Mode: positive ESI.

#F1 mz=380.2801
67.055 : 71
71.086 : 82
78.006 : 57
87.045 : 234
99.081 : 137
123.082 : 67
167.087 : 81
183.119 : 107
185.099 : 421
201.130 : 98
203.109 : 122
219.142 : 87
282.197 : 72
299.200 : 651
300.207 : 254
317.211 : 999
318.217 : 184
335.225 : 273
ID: Ion formula probably C22H38NO4+. Elutes at 288 s.
Peaks:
- 67.055 C5H7+
- 71.086 C5H11+
- 87.045 C4H7O2+
- 99.081 C6H11O+
- 299.200 C20H27O2+ (loss of C2H11NO2)
- 317.211 C20H29O3+ (loss of C2H9NO)

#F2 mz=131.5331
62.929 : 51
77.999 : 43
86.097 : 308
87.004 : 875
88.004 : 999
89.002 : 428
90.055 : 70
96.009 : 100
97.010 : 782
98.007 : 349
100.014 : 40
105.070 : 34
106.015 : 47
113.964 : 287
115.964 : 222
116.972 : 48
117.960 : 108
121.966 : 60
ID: Formula: undetermined. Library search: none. Elutes at 313 s.

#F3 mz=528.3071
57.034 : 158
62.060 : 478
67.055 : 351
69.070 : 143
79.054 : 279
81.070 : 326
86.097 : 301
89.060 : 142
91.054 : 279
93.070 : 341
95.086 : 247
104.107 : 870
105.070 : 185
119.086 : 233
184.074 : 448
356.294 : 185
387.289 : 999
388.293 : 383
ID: Ion formula probably C27H47NO7P+. Elutes at 311 s.
Peaks:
- 57.034 C3H5O+
- 62.060 C2H8NO+
- 67.055 C5H7+
- 69.070 C5H9+
- 79.054 C6H7+
- 81.070 C6H9+
- 86.097 C5H12N+
- 91.054 C7H7+
- 93.070 C7H9+
- 95.086 C7H11+
- 104.107 C5H14NO+
- 105.070 C8H9+
- 119.086 C9H11+
- 184.074 C5H15NO4P+
- 356.294 C24H38NO+
- 387.289 C25H39O3+

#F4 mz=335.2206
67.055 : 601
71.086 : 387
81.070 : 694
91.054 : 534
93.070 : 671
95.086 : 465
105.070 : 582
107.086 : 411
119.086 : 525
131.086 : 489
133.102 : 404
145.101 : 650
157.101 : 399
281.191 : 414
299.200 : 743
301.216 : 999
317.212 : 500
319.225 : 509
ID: Composition C20H31O4+; not identified further. Elutes at 269 s.
Chance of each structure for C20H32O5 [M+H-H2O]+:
- Prostaglandin E2, CCCCCC(O)C=CC1C(O)CC(=O)C1CC=CCCCC(=O)O 0.15
- something else 0.85
Peaks:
- 67.055 C5H7+
- 71.086 C5H11+
- 81.070 C6H9+
- 91.054 C7H7+
- 93.070 C7H9+
- 95.086 C7H11+
- 105.070 C8H9+
- 107.086 C8H11+
- 119.086 C9H11+
- 131.086 C10H11+
- 133.102 C10H13+
- 145.101 C11H13+
- 157.101 C12H13+
- 281.191 C20H25O+ (loss of 3 H2O)
- 299.200 C20H27O2+ (loss of 2 H2O)
- 317.212 C20H29O3+ (loss of H2O)

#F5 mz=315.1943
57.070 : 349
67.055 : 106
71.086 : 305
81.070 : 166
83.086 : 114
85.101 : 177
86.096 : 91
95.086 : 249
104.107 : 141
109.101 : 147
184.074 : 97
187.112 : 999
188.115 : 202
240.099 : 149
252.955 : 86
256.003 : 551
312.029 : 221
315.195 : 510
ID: [M+H]+ of C20H26O3; best candidate, uncertain: CC(C)c1ccc2c(c1)C(=O)CC1C(C)(C(=O)O)CCCC21C. Elutes at 311 s.
Chance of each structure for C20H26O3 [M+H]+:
- CC(C)c1ccc2c(c1)C(=O)CC1C(C)(C(=O)O)CCCC21C 0.52
- CC(C)c1ccc2c(c1)C(=O)CC1C(C)(OC=O)CCCC21C 0.08
- CC(C)c1ccc2c(c1)C(=O)CC1(C)C(C(=O)O)CCCC21C 0.05
- something else 0.35
Peaks:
- 57.070 C4H9+
- 67.055 C5H7+
- 71.086 C5H11+
- 81.070 C6H9+
- 83.086 C6H11+
- 85.101 C6H13+
- 95.086 C7H11+
- 109.101 C8H13+
- 187.112 C13H15O+
- 315.195 C20H27O3+ precursor

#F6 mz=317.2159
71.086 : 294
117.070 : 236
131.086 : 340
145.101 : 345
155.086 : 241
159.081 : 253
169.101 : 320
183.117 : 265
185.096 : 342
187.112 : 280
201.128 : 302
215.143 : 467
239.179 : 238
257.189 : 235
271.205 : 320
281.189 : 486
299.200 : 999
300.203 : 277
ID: Low-mass fragments fit 117.070 C9H9+, 71.086 C5H11+. Formula: undetermined. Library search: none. Elutes at 253 s.

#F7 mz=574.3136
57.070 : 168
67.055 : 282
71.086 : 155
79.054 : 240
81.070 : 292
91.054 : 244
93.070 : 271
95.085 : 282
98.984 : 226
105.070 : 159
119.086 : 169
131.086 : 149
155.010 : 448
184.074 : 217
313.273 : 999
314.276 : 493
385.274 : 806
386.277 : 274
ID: Ion formula probably C28H49NO9P+. Elutes at 314 s.
Peaks:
- 57.070 C4H9+
- 67.055 C5H7+
- 71.086 C5H11+
- 79.054 C6H7+
- 81.070 C6H9+
- 91.054 C7H7+
- 93.070 C7H9+
- 95.085 C7H11+
- 98.984 H4O4P+
- 105.070 C8H9+
- 119.086 C9H11+
- 131.086 C10H11+
- 155.010 C3H8O5P+
- 184.074 C5H15NO4P+
- 313.273 C19H37O3+

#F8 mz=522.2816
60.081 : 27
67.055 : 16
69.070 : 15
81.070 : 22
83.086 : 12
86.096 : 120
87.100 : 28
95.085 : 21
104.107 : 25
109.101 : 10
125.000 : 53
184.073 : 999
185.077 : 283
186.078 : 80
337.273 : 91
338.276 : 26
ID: Ion formula probably C22H46NNaO9P+. Another ion of the same compound would help confirm this. Elutes at 303 s.
Peaks:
- 86.096 C5H12N+

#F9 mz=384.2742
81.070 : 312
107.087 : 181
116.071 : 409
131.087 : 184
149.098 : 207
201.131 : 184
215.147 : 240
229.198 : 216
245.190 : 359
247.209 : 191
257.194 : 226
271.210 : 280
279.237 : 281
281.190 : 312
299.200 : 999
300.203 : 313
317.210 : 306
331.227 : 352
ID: Low-mass fragments fit 116.071 C5H10NO2+, 107.087 C8H11+, 81.070 C6H9+. Formula: undetermined. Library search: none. Elutes at 276 s.

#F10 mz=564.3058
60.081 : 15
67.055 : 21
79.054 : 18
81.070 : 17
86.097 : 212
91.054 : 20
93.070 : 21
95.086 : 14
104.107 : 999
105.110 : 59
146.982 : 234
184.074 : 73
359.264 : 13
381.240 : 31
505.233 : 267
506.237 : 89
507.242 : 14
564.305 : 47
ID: Tentatively the lipid LPC 20:5 (C28H48NO7P, [M+Na]+). Elutes at 298 s.
Peaks:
- 86.097 C5H12N+
- 104.107 C5H14NO+
- 146.982 C2H5NaO4P+
- 505.233 C25H39NaO7P+ (loss of C3H9N)
- 564.305 C28H48NNaO7P+ precursor

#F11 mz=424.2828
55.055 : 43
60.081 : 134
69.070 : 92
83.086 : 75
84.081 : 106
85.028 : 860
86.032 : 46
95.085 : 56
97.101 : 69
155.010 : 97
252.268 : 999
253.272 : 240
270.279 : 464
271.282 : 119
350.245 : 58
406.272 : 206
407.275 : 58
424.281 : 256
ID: Likely the lipid CAR 15:0 (C22H43NO4, [M+K]+). Another ion of the same compound would help confirm this. Elutes at 307 s.
Peaks:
- 55.055 C4H7+
- 60.081 C3H10N+
- 69.070 C5H9+
- 83.086 C6H11+
- 84.081 C5H10N+
- 85.028 C4H5O2+
- 95.085 C7H11+
- 97.101 C7H13+
- 155.010 C5H8KO3+
- 252.268 C17H34N+
- 270.279 C17H36NO+
- 350.245 C19H37KNO2+ (loss of C3H6O2)
- 406.272 C22H41KNO3+ (loss of H2O)
- 424.281 C22H43KNO4+ precursor

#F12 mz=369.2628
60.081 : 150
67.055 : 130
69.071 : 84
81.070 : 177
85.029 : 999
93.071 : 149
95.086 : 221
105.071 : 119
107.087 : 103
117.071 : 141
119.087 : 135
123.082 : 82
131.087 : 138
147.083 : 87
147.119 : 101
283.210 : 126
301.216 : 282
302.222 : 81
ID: Ion formula probably C21H37O5+. Elutes at 283 s.
Peaks:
- 67.055 C5H7+
- 69.071 C5H9+
- 81.070 C6H9+
- 85.029 C4H5O2+
- 93.071 C7H9+
- 95.086 C7H11+
- 105.071 C8H9+
- 123.082 C8H11O+
- 301.216 C20H29O2+ (loss of CH8O3)

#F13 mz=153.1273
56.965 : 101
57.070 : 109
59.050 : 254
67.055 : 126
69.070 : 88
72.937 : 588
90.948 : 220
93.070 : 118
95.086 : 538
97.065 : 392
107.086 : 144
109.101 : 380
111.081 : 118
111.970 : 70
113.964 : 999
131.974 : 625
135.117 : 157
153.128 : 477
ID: Composition C10H17O+; not identified further. Elutes at 284 s.

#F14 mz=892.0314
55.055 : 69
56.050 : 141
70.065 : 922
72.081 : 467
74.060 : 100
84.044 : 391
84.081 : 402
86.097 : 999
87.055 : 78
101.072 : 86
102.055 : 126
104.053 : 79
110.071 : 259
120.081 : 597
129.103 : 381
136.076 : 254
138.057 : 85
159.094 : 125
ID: Low-mass fragments fit 120.081 C8H10N+, 102.055 C4H8NO2+, 101.072 C4H9N2O+, 87.055 C3H7N2O+, 86.097 C5H12N+, 84.081 C5H10N+, 84.044 C4H6NO+, 74.060 C3H8NO+, 72.081 C4H10N+, 70.065 C4H8N+, 56.050 C3H6N+, 55.055 C4H7+. Possible markers: 120.081 (phenylalanine immonium), 86.097 (leucine or isoleucine immonium), 84.081 (lysine or pipecolate immonium). Formula: undetermined. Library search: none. Elutes at 264 s.

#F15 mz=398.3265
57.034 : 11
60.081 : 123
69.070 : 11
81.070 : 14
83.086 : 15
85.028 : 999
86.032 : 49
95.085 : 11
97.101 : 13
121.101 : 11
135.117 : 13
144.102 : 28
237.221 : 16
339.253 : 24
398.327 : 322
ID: Ion formula probably C23H44NO4+. Elutes at 306 s.
Peaks:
- 60.081 C3H10N+
- 85.028 C4H5O2+
- 398.327 C23H44NO4+ precursor

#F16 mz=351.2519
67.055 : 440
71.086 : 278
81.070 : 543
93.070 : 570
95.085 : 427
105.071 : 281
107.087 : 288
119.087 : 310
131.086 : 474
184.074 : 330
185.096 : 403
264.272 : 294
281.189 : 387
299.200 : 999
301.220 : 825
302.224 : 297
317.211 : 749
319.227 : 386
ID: Losses from the precursor: CH4O to 319.227. Low-mass fragments fit 131.086 C10H11+, 119.087 C9H11+, 107.087 C8H11+, 105.071 C8H9+, 95.085 C7H11+, 93.070 C7H9+, 81.070 C6H9+, 71.086 C5H11+, 67.055 C5H7+. Formula: undetermined. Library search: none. Elutes at 284 s.

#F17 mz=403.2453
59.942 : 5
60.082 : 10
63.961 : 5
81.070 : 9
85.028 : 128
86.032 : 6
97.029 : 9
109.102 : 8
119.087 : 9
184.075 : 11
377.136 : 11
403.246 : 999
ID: Ion formula probably C22H36NaO5+. Another ion of the same compound would help confirm this. Elutes at 292 s.
Peaks:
- 81.070 C6H9+
- 85.028 C4H5O2+
- 97.029 C5H5O2+
- 109.102 C8H13+
- 119.087 C9H11+
- 403.246 C22H36NaO5+ precursor

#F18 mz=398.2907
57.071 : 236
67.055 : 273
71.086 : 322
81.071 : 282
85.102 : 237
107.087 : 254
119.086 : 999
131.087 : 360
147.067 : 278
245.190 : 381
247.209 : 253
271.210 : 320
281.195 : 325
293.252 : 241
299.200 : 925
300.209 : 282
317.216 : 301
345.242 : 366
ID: Ion formula probably C22H40NO5+. Elutes at 292 s.
Peaks:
- 57.071 C4H9+
- 67.055 C5H7+
- 71.086 C5H11+
- 81.071 C6H9+
- 85.102 C6H13+
- 107.087 C8H11+
- 119.086 C9H11+
- 299.200 C20H27O2+ (loss of C2H13NO3)
- 345.242 C22H33O3+ (loss of 2 H2O + NH3)

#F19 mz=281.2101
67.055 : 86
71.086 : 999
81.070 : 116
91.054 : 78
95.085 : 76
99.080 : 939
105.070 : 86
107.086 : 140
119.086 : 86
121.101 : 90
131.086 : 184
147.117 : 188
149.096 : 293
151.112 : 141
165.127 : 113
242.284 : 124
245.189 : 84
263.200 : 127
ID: Tentatively the lipid FA 17:3;O (C17H28O3, [M+H]+). Elutes at 312 s.
Peaks:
- 67.055 C5H7+
- 71.086 C5H11+
- 81.070 C6H9+
- 91.054 C7H7+
- 95.085 C7H11+
- 99.080 C6H11O+
- 105.070 C8H9+
- 107.086 C8H11+
- 119.086 C9H11+
- 121.101 C9H13+
- 131.086 C10H11+
- 147.117 C11H15+
- 149.096 C10H13O+
- 151.112 C10H15O+
- 165.127 C11H17O+
- 245.189 C17H25O+ (loss of 2 H2O)
- 263.200 C17H27O2+ (loss of H2O)

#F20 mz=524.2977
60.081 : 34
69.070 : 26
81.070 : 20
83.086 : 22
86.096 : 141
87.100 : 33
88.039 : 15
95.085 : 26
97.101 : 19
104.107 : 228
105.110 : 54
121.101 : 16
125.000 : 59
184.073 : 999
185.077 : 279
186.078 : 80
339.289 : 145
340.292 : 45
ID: Tentatively the lipid PC 16:1;O (C24H46NO9P, [M+H]+). Elutes at 313 s.
Peaks:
- 86.096 C5H12N+
- 104.107 C5H14NO+
- 125.000 C2H6O4P+
- 184.073 C5H15NO4P+
- 339.289 C21H39O3+

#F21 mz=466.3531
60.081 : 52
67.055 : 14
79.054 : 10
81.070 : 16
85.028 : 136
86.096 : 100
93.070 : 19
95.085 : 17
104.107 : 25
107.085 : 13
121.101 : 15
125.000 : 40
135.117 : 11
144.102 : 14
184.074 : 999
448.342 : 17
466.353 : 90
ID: Low-mass fragments fit 86.096 C5H12N+, 85.028 C4H5O2+, 60.081 C3H10N+. Formula: undetermined. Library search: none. Elutes at 288 s.

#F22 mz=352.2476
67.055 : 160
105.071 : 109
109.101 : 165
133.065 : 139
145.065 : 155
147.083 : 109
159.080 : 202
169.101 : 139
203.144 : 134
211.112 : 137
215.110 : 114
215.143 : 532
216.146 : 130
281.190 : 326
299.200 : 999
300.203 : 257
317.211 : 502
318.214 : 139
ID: Likely formula C20H30O4 ([M+NH4]+, ion C20H34NO4+). Elutes at 272 s.
Peaks:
- 67.055 C5H7+
- 105.071 C8H9+
- 109.101 C8H13+
- 133.065 C9H9O+
- 145.065 C10H9O+
- 159.080 C11H11O+
- 169.101 C13H13+
- 203.144 C14H19O+
- 281.190 C20H25O+ (loss of H9NO3)
- 299.200 C20H27O2+ (loss of 2 H2O + NH3)
- 317.211 C20H29O3+ (loss of H2O + NH3)

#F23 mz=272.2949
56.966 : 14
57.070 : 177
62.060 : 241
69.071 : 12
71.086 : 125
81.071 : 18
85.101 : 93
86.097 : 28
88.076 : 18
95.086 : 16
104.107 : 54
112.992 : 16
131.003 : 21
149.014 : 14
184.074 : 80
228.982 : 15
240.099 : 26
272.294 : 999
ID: Candidate ion formulas, none certain: C17H38NO+ (69% of fragment height). If right, neutral C17H37NO, [M+H]+. Under C17H38NO+: main product ions: 104.107 C5H14NO+, 95.086 C7H11+, 88.076 C4H10NO+, 86.097 C5H12N+, 85.101 C6H13+, 81.071 C6H9+, 71.086 C5H11+, 69.071 C5H9+, 62.060 C2H8NO+, 57.070 C4H9+. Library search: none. Elutes at 296 s.

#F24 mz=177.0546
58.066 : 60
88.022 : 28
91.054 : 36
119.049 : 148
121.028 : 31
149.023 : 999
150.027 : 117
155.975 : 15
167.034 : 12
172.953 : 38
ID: Likely Monoethyl phthalate, CCOC(=O)c1ccccc1C(=O)O (C10H10O4, [M+H-H2O]+). Elutes at 267 s.
Chance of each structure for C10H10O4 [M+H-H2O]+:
- Monoethyl phthalate, CCOC(=O)c1ccccc1C(=O)O 0.75
- something else 0.25
Peaks:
- 119.049 C8H7O+ (loss of C2H2O2)
- 149.023 C8H5O3+ (loss of C2H4)

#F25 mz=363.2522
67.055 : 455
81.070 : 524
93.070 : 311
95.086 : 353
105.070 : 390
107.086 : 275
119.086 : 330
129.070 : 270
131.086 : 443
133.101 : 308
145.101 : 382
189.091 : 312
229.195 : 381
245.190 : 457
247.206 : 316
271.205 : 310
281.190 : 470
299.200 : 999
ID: [M+H-H2O]+ of C22H36O5; a weak lead is CCCCCC(O)C=CC1C(O)CC(=O)C1CC=CCCCC(=O)OCC or something close to it. Elutes at 291 s.
Chance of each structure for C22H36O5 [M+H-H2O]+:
- CCCCCC(O)C=CC1C(O)CC(=O)C1CC=CCCCC(=O)OCC 0.41
- something else 0.59
Peaks:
- 67.055 C5H7+
- 81.070 C6H9+
- 93.070 C7H9+
- 95.086 C7H11+
- 105.070 C8H9+
- 107.086 C8H11+
- 119.086 C9H11+
- 129.070 C10H9+
- 131.086 C10H11+
- 133.101 C10H13+
- 145.101 C11H13+
- 189.091 C12H13O2+
- 229.195 C17H25+
- 245.190 C17H25O+
- 247.206 C17H27O+
- 271.205 C19H27O+ (loss of C3H8O3)
- 281.190 C20H25O+ (loss of C2H10O3)
- 299.200 C20H27O2+ (loss of C2H8O2)

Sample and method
Species: Mus musculus
MS platform: Q-Exactive
Preparation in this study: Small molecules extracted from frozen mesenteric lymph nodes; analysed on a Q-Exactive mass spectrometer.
Treatment: room air control
Latitude and longitude as deposited: 32.84 N, 117.26 W
Material: mesenteric lymph node
Genotype: LDLR knockout
Time: 8 weeks
Medium: high-fat diet
Dataset: Mouse Mesenteric Lymph Node Metabolites
